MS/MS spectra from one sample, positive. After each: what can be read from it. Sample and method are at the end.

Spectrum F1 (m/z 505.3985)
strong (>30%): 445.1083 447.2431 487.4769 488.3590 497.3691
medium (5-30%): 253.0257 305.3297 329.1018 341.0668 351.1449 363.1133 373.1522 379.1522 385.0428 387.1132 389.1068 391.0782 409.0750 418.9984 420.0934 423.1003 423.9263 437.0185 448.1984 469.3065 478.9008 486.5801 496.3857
Tentative composition C30H53N2O4+. A better scan would help confirm this. Observed at 1966 s.

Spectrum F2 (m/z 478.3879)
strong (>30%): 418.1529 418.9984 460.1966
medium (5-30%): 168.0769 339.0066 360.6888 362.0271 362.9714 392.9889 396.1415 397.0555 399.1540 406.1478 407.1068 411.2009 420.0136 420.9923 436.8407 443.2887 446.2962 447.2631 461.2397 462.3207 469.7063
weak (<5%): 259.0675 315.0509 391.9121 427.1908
Tentative composition C29H52NO4+. A better scan would help confirm this. Much of the strong signal is not assigned to this ion. Observed at 1974 s.

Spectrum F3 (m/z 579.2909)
strong (>30%): 95.0851 [C7H11+] 97.1008 [C7H13+] 109.1007 [C8H13+] 301.1402 [C16H22NaO4+]
medium (5-30%): 98.1040 107.0846 [C8H11+] 110.1039 111.1165 [C8H15+] 121.1015 [C9H13+] 122.1057 123.1166 [C9H15+] 128.9538 135.1165 [C10H15+] 137.1319 [C10H17+] 149.1329 [C11H17+] 192.9690 195.1159 [C15H15+] 208.1254 239.2374 251.1782 [C19H23+] 265.2527 [C18H33O+] 266.2580 319.6559 321.3156 357.1490 369.7933 427.0905 564.6429
Tentative composition C32H44NaO8+. This ion alone may not settle the call. (p = 0.65). Observed at 1980 s.

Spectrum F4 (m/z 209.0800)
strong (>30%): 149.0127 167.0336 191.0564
Ion formula C11H13O4+; adduct and structure open. A better scan would help confirm this. Much of the strong signal is not assigned to this ion. Observed at 1993 s.

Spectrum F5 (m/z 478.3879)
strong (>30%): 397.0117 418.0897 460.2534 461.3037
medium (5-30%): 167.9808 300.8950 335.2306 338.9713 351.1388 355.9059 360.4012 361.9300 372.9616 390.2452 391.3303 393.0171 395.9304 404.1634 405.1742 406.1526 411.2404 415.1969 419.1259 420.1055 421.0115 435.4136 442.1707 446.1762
Tentative composition C29H52NO4+. A better scan would help confirm this. Much of the strong signal is not assigned to this ion. Observed at 1995 s.

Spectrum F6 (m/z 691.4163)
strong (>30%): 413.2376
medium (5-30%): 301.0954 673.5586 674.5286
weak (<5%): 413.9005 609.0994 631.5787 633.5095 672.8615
Tentative composition C40H60NaO8+. A better scan would help confirm this. Much of the strong signal is not assigned to this ion. Observed at 2006 s.

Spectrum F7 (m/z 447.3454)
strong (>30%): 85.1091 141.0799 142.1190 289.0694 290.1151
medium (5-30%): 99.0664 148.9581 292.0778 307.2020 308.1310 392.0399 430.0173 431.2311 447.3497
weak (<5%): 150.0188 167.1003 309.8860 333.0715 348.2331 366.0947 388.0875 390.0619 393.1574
Ion formula C28H47O4+; adduct and structure open. A better scan would help confirm this. Much of the strong signal is not assigned to this ion. Observed at 2009 s.

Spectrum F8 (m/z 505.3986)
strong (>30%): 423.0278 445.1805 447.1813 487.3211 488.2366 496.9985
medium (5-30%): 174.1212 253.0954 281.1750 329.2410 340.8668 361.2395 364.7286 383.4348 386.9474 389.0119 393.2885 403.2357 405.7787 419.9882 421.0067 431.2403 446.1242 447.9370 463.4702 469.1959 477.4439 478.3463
Tentative composition C30H53N2O4+. A better scan would help confirm this. Much of the strong signal is not assigned to this ion. Observed at 2019 s.

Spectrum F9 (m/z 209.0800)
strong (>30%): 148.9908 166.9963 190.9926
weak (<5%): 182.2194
Tentative composition C11H13O4+. A better scan would help confirm this. Much of the strong signal is not assigned to this ion. Observed at 2025 s.

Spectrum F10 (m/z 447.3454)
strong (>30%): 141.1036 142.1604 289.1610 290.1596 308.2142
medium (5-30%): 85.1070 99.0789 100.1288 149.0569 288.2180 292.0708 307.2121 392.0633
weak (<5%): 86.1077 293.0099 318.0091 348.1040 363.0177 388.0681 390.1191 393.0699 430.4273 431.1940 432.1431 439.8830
Tentative composition C28H47O4+. A better scan would help confirm this. Much of the strong signal is not assigned to this ion. Observed at 2031 s.

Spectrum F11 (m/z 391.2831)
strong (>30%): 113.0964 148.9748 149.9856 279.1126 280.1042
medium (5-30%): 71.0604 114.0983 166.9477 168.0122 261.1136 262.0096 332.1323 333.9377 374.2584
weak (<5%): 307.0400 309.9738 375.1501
Tentative composition C24H39O4+. A better scan would help confirm this. Much of the strong signal is not assigned to this ion. Observed at 2036 s.

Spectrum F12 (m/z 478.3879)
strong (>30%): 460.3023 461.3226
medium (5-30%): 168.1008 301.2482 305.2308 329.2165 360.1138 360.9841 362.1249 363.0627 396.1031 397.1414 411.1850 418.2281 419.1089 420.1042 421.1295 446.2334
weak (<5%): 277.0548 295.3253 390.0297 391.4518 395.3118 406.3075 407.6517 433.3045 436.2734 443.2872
Tentative composition C29H52NO4+. A better scan would help confirm this. Much of the strong signal is not assigned to this ion. Observed at 2038 s.

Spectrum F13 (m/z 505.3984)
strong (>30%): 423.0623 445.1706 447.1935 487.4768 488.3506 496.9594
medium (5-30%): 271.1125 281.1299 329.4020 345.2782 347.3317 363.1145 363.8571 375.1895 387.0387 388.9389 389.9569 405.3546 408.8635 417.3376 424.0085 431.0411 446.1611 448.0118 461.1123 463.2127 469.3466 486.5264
Tentative composition C30H53N2O4+. A better scan would help confirm this. Observed at 2041 s.

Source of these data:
Sample origin: Homo sapiens
MS platform: LTQ Velos ETD
Study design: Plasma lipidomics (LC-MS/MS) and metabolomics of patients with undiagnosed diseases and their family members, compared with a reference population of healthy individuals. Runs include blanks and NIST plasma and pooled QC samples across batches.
Method: LC-MS/MS lipidomics, positive mode
Material: blood plasma
Clinical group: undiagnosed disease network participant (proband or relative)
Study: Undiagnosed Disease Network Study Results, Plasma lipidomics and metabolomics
